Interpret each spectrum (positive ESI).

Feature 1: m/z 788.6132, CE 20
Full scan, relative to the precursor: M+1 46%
184.075 : 100 C12H10NO+
185.081 : 4
788.610 : 31 C44H87NO8P+ precursor
ID: Ion C44H87NO8P+, likely [M+H]+ of C44H86NO8P; structure open. (p = 0.87). Retention time: 4.9 min.

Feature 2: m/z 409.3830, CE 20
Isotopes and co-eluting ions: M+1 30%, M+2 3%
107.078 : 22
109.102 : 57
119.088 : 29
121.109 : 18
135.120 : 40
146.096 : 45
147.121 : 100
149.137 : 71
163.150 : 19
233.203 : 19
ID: Tentative composition C30H49+. Some main peaks are unassigned, so the spectrum may be mixed. Retention time: 4.9 min.

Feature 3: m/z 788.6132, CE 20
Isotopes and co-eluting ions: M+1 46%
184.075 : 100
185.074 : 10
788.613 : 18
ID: Ion formula C44H87NO8P+; adduct and structure open. A better scan would help confirm this. Retention time: 4.9 min.

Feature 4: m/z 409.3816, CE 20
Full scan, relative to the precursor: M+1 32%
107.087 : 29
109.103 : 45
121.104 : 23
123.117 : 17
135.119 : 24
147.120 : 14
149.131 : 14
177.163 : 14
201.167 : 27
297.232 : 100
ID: Tentative composition C30H49+. A better scan would help confirm this. Some main peaks are unassigned, so the spectrum may be mixed. Retention time: 4.9 min.

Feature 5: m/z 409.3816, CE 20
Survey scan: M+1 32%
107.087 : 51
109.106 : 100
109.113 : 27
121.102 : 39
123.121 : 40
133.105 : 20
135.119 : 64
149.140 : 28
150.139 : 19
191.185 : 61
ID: Tentative composition C30H49+. Some main peaks are unassigned, so the spectrum may be mixed. Retention time: 4.9 min.

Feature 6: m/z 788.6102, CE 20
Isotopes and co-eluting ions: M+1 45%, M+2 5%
184.075 : 100 C12H10NO+
185.080 : 8
788.606 : 18
ID: Ion C44H87NO8P+, likely [M+H]+ of C44H86NO8P; structure open. Class: Glycerophospholipids. A better scan would help confirm this. (p = 0.82). Retention time: 5.0 min.

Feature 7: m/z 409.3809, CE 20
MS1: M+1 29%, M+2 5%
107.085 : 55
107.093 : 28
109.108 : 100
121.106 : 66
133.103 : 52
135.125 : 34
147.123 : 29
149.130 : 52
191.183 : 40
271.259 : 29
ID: Ion formula C30H49+; adduct and structure open. A better scan would help confirm this. Some main peaks are unassigned, so the spectrum may be mixed. Retention time: 5.0 min.

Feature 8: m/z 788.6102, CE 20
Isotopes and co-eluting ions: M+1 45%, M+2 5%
184.075 : 100 C12H10NO+
185.076 : 6
605.520 : 9
788.616 : 30 C44H87NO8P+ precursor
ID: Ion C44H87NO8P+, likely [M+H]+ of C44H86NO8P; structure open. A better scan would help confirm this. (p = 0.78). Retention time: 5.0 min.

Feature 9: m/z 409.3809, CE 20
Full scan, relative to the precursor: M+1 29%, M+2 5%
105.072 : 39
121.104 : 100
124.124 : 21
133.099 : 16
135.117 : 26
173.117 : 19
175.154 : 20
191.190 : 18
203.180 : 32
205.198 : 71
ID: Ion formula C30H49+; adduct and structure open. A better scan would help confirm this. Some main peaks are unassigned, so the spectrum may be mixed. Retention time: 5.0 min.

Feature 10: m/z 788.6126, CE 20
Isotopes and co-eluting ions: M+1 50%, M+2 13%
184.075 : 100 C12H10NO+
185.075 : 5
ID: Ion C44H87NO8P+, likely [M+H]+ of C44H86NO8P; structure open. Class: Glycerophospholipids. A better scan would help confirm this. (p = 0.77). Retention time: 5.0 min.

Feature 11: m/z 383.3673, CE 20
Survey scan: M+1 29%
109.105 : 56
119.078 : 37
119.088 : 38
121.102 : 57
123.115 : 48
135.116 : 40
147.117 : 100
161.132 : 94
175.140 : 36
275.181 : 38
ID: Ion formula C28H47+; adduct and structure open. Some main peaks are unassigned, so the spectrum may be mixed. Retention time: 5.1 min.

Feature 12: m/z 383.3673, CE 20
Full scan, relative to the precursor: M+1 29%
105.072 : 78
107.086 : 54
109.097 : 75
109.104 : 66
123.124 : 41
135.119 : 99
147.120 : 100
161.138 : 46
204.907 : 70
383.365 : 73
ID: Tentative composition C28H47+. Some main peaks are unassigned, so the spectrum may be mixed. Retention time: 5.1 min.

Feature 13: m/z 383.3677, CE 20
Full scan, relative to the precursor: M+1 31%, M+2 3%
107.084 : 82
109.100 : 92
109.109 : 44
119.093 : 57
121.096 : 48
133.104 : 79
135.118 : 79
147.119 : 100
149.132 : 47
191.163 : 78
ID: Tentative composition C28H47+. A better scan would help confirm this. Some main peaks are unassigned, so the spectrum may be mixed. Retention time: 5.1 min.

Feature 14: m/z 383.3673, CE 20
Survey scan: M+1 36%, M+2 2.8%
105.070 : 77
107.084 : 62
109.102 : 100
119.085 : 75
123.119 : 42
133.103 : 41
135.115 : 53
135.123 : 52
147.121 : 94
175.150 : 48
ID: Tentative composition C28H47+. A better scan would help confirm this. Some main peaks are unassigned, so the spectrum may be mixed. Retention time: 5.1 min.

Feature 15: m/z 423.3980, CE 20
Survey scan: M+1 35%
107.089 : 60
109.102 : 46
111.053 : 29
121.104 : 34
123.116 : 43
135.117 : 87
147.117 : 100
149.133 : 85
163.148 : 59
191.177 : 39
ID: Tentative composition C31H51+. Retention time: 5.1 min.

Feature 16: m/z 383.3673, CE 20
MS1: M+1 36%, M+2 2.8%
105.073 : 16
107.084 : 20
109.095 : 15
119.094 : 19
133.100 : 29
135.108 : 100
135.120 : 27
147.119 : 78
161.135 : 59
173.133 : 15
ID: Tentative composition C28H47+. Some main peaks are unassigned, so the spectrum may be mixed. Retention time: 5.1 min.

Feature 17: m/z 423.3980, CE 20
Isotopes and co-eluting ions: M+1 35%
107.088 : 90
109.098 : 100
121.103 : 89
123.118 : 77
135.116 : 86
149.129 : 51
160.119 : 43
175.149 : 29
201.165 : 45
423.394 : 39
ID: Tentative composition C31H51+. A better scan would help confirm this. Some main peaks are unassigned, so the spectrum may be mixed. Retention time: 5.1 min.

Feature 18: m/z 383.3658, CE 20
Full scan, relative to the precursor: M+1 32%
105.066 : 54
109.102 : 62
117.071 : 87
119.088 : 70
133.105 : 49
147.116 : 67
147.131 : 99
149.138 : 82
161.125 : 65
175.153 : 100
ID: Tentative composition C28H47+. A better scan would help confirm this. Some main peaks are unassigned, so the spectrum may be mixed. Retention time: 5.1 min.

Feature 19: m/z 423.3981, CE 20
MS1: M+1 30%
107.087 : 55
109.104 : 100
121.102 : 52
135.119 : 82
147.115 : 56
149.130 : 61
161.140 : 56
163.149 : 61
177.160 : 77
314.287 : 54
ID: Fragments with one fitting formula: 161.140 C6H17N4O+. Retention time: 5.1 min.

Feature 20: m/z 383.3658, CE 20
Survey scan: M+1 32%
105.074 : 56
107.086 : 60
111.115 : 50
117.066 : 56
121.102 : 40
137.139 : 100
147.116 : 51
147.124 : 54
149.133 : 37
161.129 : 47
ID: Tentative composition C28H47+. A better scan would help confirm this. Some main peaks are unassigned, so the spectrum may be mixed. Retention time: 5.1 min.

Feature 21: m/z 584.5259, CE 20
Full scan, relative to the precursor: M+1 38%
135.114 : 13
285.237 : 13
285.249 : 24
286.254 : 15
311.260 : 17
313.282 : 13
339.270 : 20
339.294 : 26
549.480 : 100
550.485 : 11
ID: Ion formula C35H70NO5+; adduct and structure open. Retention time: 5.1 min.

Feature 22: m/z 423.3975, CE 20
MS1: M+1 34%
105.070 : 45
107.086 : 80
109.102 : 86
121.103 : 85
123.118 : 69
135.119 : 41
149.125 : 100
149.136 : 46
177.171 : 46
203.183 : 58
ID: Tentative composition C31H51+. A better scan would help confirm this. Some main peaks are unassigned, so the spectrum may be mixed. Retention time: 5.1 min.

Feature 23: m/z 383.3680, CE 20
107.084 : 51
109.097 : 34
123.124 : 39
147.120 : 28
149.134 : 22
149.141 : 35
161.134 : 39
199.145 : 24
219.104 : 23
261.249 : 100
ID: Tentative composition C28H47+. A better scan would help confirm this. Some main peaks are unassigned, so the spectrum may be mixed. Retention time: 5.1 min.

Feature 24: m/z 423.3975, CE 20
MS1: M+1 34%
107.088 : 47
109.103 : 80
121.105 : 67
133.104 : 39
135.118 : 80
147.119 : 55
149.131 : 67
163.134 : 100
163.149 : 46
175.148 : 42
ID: Tentative composition C31H51+. A better scan would help confirm this. Some main peaks are unassigned, so the spectrum may be mixed. Retention time: 5.1 min.

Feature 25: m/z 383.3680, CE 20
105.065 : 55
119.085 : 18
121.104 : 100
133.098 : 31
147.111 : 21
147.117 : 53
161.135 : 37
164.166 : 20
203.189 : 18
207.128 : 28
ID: Tentative composition C28H47+. A better scan would help confirm this. Some main peaks are unassigned, so the spectrum may be mixed. Retention time: 5.1 min.

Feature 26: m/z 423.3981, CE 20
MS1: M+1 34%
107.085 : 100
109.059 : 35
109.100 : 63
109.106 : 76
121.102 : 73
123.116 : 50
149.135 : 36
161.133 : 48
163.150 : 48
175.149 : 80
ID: Tentative composition C31H51+. A better scan would help confirm this. Retention time: 5.2 min.

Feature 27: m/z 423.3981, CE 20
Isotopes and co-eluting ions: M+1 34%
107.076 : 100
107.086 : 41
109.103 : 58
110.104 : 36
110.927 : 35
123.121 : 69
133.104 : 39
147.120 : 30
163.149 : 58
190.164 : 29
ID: Tentative composition C31H51+. A better scan would help confirm this. Some main peaks are unassigned, so the spectrum may be mixed. Retention time: 5.2 min.

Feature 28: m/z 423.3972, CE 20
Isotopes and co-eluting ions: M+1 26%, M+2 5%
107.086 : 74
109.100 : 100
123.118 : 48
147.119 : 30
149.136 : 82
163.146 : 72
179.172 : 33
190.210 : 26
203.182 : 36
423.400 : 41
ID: Tentative composition C31H51+. A better scan would help confirm this. Some main peaks are unassigned, so the spectrum may be mixed. Retention time: 5.2 min.

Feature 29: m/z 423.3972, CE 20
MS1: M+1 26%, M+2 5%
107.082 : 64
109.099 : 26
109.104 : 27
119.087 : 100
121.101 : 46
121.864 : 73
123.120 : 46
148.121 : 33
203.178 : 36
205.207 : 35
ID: Tentative composition C31H51+. A better scan would help confirm this. Some main peaks are unassigned, so the spectrum may be mixed. Retention time: 5.2 min.

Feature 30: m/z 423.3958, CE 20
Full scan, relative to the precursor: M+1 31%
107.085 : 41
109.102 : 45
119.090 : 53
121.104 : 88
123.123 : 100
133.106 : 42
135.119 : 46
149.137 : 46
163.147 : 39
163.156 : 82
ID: Tentative composition C31H51+. A better scan would help confirm this. Some main peaks are unassigned, so the spectrum may be mixed. Retention time: 5.2 min.

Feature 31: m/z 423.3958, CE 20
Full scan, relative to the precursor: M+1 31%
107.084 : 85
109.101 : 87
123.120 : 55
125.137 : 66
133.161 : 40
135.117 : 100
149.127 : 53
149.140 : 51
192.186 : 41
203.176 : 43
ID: Tentative composition C31H51+. A better scan would help confirm this. Some main peaks are unassigned, so the spectrum may be mixed. Retention time: 5.2 min.

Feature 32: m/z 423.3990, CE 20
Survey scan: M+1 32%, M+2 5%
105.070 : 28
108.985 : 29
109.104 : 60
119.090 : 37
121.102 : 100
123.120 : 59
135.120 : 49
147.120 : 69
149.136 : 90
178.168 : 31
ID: Tentative composition C31H51+. A better scan would help confirm this. Some main peaks are unassigned, so the spectrum may be mixed. Retention time: 5.2 min.

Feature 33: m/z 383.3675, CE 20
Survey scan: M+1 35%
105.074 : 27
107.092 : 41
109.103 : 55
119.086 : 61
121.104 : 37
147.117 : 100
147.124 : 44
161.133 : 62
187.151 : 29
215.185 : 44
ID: Tentative composition C28H47+. A better scan would help confirm this. Some main peaks are unassigned, so the spectrum may be mixed. Retention time: 5.2 min.

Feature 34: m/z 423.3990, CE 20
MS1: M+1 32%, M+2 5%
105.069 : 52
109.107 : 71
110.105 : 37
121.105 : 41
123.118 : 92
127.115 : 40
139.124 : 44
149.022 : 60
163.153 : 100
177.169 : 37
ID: Tentative composition C31H51+. Some main peaks are unassigned, so the spectrum may be mixed. Retention time: 5.2 min.

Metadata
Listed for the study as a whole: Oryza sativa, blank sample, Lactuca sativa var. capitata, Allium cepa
Mass spectrometer: Waters Xevo G2 Q-Tof
Run details: tissue: caryopsis; biomaterial provider: National BioResource Project; organism: Oryza rufipogon; strain: W1866
Dataset: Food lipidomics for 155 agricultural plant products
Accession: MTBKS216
